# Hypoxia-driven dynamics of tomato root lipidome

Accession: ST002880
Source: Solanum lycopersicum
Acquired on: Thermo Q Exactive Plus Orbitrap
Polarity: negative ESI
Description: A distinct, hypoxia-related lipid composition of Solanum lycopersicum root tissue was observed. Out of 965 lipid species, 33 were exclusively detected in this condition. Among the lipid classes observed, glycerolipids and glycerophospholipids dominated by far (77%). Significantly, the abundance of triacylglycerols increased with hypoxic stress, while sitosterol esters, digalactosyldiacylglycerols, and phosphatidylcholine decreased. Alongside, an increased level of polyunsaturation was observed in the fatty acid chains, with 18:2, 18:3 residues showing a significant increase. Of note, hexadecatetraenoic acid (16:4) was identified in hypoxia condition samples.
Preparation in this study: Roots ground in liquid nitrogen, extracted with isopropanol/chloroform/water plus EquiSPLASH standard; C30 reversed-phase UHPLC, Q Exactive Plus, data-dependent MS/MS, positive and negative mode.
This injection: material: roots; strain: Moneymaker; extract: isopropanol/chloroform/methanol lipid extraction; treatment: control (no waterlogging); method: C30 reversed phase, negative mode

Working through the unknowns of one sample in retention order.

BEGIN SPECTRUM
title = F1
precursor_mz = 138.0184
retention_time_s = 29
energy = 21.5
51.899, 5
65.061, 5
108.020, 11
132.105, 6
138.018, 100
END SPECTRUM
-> Reads as inorganic or metal-containing ion. A better scan would help confirm this.

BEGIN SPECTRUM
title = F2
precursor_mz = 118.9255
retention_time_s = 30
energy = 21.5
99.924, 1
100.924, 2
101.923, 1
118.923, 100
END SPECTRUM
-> Reads as inorganic or metal-containing ion.

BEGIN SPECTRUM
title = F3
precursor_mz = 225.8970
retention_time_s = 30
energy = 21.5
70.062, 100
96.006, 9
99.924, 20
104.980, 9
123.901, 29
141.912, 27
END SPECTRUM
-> Reads as inorganic or metal-containing ion. A better scan would help confirm this.
